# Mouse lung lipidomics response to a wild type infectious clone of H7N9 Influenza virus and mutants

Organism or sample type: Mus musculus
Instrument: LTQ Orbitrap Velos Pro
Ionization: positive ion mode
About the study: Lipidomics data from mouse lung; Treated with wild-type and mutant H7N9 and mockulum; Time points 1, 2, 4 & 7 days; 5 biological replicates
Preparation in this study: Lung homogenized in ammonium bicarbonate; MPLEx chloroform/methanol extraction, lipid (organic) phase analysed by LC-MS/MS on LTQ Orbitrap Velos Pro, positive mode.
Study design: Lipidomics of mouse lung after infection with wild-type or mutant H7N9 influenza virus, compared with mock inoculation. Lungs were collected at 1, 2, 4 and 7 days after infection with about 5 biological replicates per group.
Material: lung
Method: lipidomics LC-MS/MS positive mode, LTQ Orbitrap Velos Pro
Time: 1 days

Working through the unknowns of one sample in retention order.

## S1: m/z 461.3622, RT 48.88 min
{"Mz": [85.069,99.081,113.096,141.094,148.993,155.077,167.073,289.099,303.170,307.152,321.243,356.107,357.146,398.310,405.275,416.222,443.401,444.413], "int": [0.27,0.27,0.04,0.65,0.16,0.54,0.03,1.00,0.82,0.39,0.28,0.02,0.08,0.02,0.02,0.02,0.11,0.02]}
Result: Best ion formula, uncertain: C29H49O4+. This scan alone may not settle the call. Much of the strong signal is not assigned to this ion.

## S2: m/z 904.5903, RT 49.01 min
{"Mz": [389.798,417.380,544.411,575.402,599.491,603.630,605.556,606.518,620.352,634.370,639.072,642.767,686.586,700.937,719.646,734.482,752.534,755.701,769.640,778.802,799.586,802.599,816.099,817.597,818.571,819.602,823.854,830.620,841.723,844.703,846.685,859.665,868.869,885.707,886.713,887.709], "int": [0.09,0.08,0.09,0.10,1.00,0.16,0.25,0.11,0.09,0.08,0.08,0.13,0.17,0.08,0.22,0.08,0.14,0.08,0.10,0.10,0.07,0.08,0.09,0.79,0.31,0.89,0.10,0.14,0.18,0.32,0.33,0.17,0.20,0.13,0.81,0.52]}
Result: Best ion formula, uncertain: C47H87NO13P+. This scan alone may not settle the call.

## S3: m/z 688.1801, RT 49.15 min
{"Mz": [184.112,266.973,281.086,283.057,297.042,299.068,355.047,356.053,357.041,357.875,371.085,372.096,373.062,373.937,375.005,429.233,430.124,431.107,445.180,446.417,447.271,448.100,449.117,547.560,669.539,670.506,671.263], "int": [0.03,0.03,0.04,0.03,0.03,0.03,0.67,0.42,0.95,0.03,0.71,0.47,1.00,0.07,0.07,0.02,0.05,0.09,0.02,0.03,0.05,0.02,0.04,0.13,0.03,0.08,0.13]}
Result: Likely siloxane background ion. This scan alone may not settle the call.

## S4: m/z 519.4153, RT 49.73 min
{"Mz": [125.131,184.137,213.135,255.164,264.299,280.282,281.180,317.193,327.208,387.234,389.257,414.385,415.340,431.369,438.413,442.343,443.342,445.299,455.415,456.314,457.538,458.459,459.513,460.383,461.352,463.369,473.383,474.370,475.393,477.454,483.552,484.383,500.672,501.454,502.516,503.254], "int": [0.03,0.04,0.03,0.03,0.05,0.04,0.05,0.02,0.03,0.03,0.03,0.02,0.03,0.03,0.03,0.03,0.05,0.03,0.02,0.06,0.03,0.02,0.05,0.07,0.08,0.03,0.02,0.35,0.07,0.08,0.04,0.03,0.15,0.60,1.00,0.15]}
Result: Best ion formula, uncertain: C31H55N2O4+. This ion alone may not settle the call. Much of the strong signal is not assigned to this ion.

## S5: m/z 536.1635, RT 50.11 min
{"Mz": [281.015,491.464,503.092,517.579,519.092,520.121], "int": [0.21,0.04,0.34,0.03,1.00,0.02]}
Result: Likely siloxane background ion. This scan alone may not settle the call.

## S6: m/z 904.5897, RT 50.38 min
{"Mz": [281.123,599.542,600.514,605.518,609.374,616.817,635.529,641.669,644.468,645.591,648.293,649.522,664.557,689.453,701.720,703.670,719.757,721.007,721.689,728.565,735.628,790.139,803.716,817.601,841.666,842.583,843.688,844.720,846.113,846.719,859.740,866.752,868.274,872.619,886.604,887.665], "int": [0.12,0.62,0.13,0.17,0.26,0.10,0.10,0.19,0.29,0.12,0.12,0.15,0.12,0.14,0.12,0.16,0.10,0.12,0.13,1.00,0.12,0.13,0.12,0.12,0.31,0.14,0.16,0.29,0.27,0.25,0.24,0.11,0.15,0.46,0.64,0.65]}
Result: Best ion formula, uncertain: C47H87NO13P+.

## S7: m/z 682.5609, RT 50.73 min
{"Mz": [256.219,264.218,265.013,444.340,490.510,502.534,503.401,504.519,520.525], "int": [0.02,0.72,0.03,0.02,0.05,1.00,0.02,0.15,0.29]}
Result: The ion is C40H76NO7+. This scan alone may not settle the call.

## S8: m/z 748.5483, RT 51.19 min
{"Mz": [184.016,184.981,362.254,364.313,365.262,496.387,548.537,564.536,565.531,577.553,607.653,688.540,689.532,730.591,731.653], "int": [1.00,0.02,0.04,0.03,0.02,0.03,0.02,0.07,0.09,0.02,0.02,0.36,0.41,0.58,0.02], "annotation": ["C7H7NO3P+","","","","","","","C36H70NO3+","","","","","","",""]}
Result: Tentatively the lipid PS O-34:1 (C40H78NO9P, [M+H]+). This scan alone may not settle the call.

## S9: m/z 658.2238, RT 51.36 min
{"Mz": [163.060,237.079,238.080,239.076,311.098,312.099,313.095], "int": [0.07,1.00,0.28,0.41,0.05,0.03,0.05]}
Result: Candidate ion formulas, none certain: C31H36N3O13+, score 0.09.

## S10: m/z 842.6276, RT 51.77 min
{"Mz": [184.167,655.683,656.668,657.648,658.567,701.743,782.601,783.617,784.635,824.719,825.765], "int": [0.04,0.10,0.14,1.00,0.03,0.02,0.03,0.11,0.65,0.07,0.02], "annotation": ["","","C45H86NO+","","","","","C45H86NO7P+•","","",""]}
Result: Tentatively the lipid PS 41:1 (C47H90NO10P, [M+H-H2O]+). This scan alone may not settle the call.

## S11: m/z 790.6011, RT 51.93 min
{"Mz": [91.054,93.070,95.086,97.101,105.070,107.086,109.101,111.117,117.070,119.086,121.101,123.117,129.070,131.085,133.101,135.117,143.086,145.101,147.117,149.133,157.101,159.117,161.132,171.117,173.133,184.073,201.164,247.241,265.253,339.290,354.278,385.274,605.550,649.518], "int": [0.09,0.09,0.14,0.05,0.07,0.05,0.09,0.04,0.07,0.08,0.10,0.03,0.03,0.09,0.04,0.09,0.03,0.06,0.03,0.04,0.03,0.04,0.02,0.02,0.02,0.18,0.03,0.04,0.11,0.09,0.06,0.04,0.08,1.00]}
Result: By mass alone: 145.101 C11H13+, 135.117 C10H15+, 131.085 C10H11+, 121.101 C9H13+, 119.086 C9H11+, 117.070 C9H9+, 109.101 C8H13+, 107.086 C8H11+, 105.070 C8H9+, 97.101 C7H13+, 95.086 C7H11+, 93.070 C7H9+, 91.054 C7H7+.

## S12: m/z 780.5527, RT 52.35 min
{"Mz": [95.086,109.101,146.982,184.073,263.237,465.238,575.503,597.485,721.478,780.551], "int": [0.03,0.02,1.00,0.13,0.02,0.06,0.43,0.71,0.12,0.03], "annotation": ["","","C2H5NaO4P+","","","C23H39NaO6P+","","","C39H71NaO8P+ loss of C3H9N","precursor"]}
Result: Likely formula C42H80NO8P ([M+Na]+, ion C42H80NNaO8P+). Likely class: Glycerophospholipids.

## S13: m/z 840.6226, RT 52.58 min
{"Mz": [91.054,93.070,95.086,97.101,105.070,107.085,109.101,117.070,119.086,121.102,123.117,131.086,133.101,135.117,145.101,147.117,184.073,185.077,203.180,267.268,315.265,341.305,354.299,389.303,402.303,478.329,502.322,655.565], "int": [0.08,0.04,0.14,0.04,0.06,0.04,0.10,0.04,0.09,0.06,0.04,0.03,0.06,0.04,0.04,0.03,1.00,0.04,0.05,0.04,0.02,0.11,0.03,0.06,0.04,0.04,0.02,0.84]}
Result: By mass alone: 133.101 C10H13+, 121.102 C9H13+, 119.086 C9H11+, 109.101 C8H13+, 105.070 C8H9+, 95.086 C7H11+, 91.054 C7H7+.

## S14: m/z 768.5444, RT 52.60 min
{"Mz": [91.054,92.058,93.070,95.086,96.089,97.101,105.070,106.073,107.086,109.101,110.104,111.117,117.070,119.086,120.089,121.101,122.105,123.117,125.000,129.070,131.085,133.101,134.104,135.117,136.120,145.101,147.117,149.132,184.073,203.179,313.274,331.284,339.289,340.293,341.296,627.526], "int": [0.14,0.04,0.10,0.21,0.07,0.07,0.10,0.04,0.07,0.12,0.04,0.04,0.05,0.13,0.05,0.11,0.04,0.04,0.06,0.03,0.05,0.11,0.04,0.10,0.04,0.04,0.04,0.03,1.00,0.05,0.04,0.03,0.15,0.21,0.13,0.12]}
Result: Losses from the precursor: C2H8NO4P to 627.526. By mass alone: 135.117 C10H15+, 133.101 C10H13+, 131.085 C10H11+, 121.101 C9H13+, 119.086 C9H11+, 117.070 C9H9+, 109.101 C8H13+, 107.086 C8H11+, 105.070 C8H9+, 97.101 C7H13+, 95.086 C7H11+, 93.070 C7H9+, 91.054 C7H7+.

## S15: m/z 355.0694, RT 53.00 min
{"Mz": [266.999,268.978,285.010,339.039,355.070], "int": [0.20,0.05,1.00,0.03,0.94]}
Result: Likely siloxane background ion.

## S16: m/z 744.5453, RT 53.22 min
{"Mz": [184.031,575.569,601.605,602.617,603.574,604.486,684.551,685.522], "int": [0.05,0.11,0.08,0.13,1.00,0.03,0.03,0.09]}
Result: Best ion formula, uncertain: C41H77NO8P+. The selected precursor is its M+2 isotope peak.
